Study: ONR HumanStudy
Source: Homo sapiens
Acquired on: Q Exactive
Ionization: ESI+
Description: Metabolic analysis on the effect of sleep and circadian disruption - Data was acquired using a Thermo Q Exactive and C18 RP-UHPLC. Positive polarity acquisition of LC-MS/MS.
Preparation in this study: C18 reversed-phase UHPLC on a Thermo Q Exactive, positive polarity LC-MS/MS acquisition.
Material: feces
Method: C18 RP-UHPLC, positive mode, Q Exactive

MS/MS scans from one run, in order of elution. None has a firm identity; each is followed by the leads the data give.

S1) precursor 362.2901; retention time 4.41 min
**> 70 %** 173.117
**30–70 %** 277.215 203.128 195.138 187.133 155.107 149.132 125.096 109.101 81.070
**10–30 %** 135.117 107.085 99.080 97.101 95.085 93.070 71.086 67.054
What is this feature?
C19H40NO5+; most likely C19H36O5 as [M+NH4]+. No structure assigned.
Annotated peaks: 67.054 C5H7+; 71.086 C5H11+; 81.070 C6H9+; 93.070 C7H9+; 95.085 C7H11+; 97.101 C7H13+; 99.080 C6H11O+; 107.085 C8H11+; 109.101 C8H13+; 135.117 C10H15+; 149.132 C11H17+; 155.107 C9H15O2+; 173.117 C9H17O3+; 187.133 C10H19O3+; 195.138 C12H19O2+; 203.128 C10H19O4+; 277.215 C18H29O2+ (loss of CH11NO3)

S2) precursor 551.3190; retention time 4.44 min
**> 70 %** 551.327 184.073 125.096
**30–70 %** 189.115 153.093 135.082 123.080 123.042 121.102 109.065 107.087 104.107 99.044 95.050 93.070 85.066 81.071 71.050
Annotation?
Fragments with one fitting formula: 107.087 C8H11+, 104.107 C5H14NO+, 95.050 C6H7O+, 93.070 C7H9+, 85.066 C5H9O+, 81.071 C6H9+, 71.050 C4H7O+.

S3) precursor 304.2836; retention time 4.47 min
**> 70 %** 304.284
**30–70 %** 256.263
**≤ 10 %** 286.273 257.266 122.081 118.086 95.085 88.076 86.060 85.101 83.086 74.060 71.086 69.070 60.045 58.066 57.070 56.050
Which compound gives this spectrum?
Tentatively N,N-bis(2-hydroxyethyl)tridecan-1-amine oxide, CCCCCCCCCCCCC[N+]([O-])(CCO)CCO or a related isomer (C17H37NO3, [M+H]+). Class: Organonitrogen compounds.
Annotated peaks: 56.050 C3H6N+; 57.070 C4H9+; 58.066 C3H8N+; 71.086 C5H11+; 74.060 C3H8NO+; 86.060 C4H8NO+; 88.076 C4H10NO+; 118.086 C5H12NO2+; 122.081 C4H12NO3+; 256.263 C16H34NO+ (loss of CH4O2); 286.273 C17H36NO2+ (loss of H2O); 304.284 C17H38NO3+ (precursor)
Chance of each structure for C17H37NO3 [M+H]+: N,N-bis(2-hydroxyethyl)tridecan-1-amine oxide, CCCCCCCCCCCCC[N+]([O-])(CCO)CCO (55%); something else (45%)

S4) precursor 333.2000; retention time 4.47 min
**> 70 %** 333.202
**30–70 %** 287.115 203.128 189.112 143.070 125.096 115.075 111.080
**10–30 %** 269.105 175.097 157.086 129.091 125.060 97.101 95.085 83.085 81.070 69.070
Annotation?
Tentative composition C18H30NaO4+. This ion alone may not settle the call.
Annotated peaks: 69.070 C5H9+; 81.070 C6H9+; 83.085 C6H11+; 95.085 C7H11+; 97.101 C7H13+; 111.080 C7H11O+; 115.075 C6H11O2+; 125.060 C7H9O2+; 129.091 C7H13O2+; 143.070 C7H11O3+; 157.086 C8H13O3+; 175.097 C8H15O4+; 189.112 C9H17O4+; 203.128 C10H19O4+; 333.202 C18H30NaO4+ (precursor)

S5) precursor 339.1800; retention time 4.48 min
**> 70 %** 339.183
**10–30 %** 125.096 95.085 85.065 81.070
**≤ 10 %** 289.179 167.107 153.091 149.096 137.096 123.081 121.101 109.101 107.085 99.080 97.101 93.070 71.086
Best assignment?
Formula candidates: C18H27O6+ (score 0.58, explains 100%). Assuming C18H27O6+: assigned ions: 167.107 C10H15O2+, 153.091 C9H13O2+, 137.096 C9H13O+, 109.101 C8H13+, 107.085 C8H11+, 99.080 C6H11O+, 97.101 C7H13+, 95.085 C7H11+, 93.070 C7H9+, 85.065 C5H9O+, 81.070 C6H9+, 71.086 C5H11+. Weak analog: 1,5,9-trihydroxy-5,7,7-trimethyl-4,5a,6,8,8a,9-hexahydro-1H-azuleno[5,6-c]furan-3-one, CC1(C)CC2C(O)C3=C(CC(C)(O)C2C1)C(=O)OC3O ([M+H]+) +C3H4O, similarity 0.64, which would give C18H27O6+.

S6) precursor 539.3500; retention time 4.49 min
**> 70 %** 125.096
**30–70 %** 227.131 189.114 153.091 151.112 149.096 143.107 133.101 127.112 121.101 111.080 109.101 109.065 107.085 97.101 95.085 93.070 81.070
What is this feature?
Fragments with one fitting formula: 133.101 C10H13+, 109.101 C8H13+, 107.085 C8H11+, 97.101 C7H13+, 95.085 C7H11+, 93.070 C7H9+, 81.070 C6H9+. Formula candidates: C29H51N2O5S+ (score 0.17, explains 100%).

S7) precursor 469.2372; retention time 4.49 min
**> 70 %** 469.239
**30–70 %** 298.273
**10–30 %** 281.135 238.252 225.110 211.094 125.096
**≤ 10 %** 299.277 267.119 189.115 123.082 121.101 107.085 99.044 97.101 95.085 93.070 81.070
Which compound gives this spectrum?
C22H38NaO9+; most likely C22H38O9 as [M+Na]+. No structure assigned. This scan alone may not settle the call.
Annotated peaks: 81.070 C6H9+; 93.070 C7H9+; 95.085 C7H11+; 97.101 C7H13+; 99.044 C5H7O2+; 107.085 C8H11+; 211.094 C9H16NaO4+; 225.110 C10H18NaO4+; 267.119 C12H20NaO5+; 281.135 C13H22NaO5+; 469.239 C22H38NaO9+ (precursor)

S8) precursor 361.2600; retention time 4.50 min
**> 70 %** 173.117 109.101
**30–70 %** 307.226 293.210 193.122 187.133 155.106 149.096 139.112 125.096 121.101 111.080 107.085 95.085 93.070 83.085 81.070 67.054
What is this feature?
Fragments with one fitting formula: 109.101 C8H13+, 107.085 C8H11+, 95.085 C7H11+, 93.070 C7H9+, 83.085 C6H11+, 81.070 C6H9+, 67.054 C5H7+. Formula candidates: C19H37O6+ (score 0.32, explains 100%). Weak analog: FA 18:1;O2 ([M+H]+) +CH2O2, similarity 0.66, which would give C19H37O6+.

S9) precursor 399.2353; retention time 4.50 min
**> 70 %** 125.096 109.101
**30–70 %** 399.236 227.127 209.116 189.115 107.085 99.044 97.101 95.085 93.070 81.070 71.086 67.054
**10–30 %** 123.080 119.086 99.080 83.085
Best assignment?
C21H35O7+; most likely C21H34O7 as [M+H]+. No structure assigned. This scan alone may not settle the call.
Annotated peaks: 67.054 C5H7+; 71.086 C5H11+; 81.070 C6H9+; 83.085 C6H11+; 93.070 C7H9+; 95.085 C7H11+; 97.101 C7H13+; 99.044 C5H7O2+; 99.080 C6H11O+; 107.085 C8H11+; 109.101 C8H13+; 119.086 C9H11+; 209.116 C12H17O3+; 227.127 C12H19O4+; 399.236 C21H35O7+ (precursor)

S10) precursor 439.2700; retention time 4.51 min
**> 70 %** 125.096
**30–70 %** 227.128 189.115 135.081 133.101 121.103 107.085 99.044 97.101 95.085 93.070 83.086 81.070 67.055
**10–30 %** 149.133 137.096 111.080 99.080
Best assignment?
Tentative composition C24H39O7+.
Annotated peaks: 67.055 C5H7+; 81.070 C6H9+; 83.086 C6H11+; 93.070 C7H9+; 95.085 C7H11+; 97.101 C7H13+; 99.044 C5H7O2+; 99.080 C6H11O+; 107.085 C8H11+; 111.080 C7H11O+; 133.101 C10H13+; 135.081 C9H11O+; 137.096 C9H13O+; 149.133 C11H17+; 227.128 C12H19O4+

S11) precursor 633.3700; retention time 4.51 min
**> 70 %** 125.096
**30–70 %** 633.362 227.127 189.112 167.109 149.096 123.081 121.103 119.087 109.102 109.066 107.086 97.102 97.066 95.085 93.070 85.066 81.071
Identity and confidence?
Fragments with one fitting formula: 109.102 C8H13+, 109.066 C7H9O+, 107.086 C8H11+, 97.102 C7H13+, 97.066 C6H9O+, 95.085 C7H11+, 93.070 C7H9+, 85.066 C5H9O+, 81.071 C6H9+.

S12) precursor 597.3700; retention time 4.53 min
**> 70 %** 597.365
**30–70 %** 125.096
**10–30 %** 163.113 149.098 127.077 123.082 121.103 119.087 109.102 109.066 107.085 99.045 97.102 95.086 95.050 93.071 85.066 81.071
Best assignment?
Fragments with one fitting formula: 109.102 C8H13+, 109.066 C7H9O+, 107.085 C8H11+, 99.045 C5H7O2+, 97.102 C7H13+, 95.086 C7H11+, 95.050 C6H7O+, 93.071 C7H9+, 85.066 C5H9O+, 81.071 C6H9+.

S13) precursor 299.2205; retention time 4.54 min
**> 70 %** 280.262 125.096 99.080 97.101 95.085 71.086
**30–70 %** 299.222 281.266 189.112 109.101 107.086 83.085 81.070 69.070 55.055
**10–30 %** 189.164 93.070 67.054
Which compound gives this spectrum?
Tentative composition C17H31O4+.
Annotated peaks: 55.055 C4H7+; 67.054 C5H7+; 69.070 C5H9+; 71.086 C5H11+; 81.070 C6H9+; 83.085 C6H11+; 93.070 C7H9+; 95.085 C7H11+; 97.101 C7H13+; 99.080 C6H11O+; 107.086 C8H11+; 109.101 C8H13+; 189.112 C9H17O4+; 189.164 C14H21+; 299.222 C17H31O4+ (precursor)

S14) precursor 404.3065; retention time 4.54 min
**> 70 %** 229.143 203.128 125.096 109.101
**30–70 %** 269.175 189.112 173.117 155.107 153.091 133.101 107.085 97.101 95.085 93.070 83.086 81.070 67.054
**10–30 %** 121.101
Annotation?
Fragments with one fitting formula: 133.101 C10H13+, 109.101 C8H13+, 107.085 C8H11+, 97.101 C7H13+, 95.085 C7H11+, 93.070 C7H9+, 83.086 C6H11+, 81.070 C6H9+, 67.054 C5H7+.

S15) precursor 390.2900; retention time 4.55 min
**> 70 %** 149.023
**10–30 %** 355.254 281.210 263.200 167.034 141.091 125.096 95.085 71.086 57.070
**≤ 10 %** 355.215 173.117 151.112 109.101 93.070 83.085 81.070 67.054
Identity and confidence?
Losses from the precursor: H2O + NH3 to 355.254. Fragments with one fitting formula: 109.101 C8H13+, 95.085 C7H11+, 93.070 C7H9+, 83.085 C6H11+, 81.070 C6H9+, 71.086 C5H11+, 67.054 C5H7+, 57.070 C4H9+.
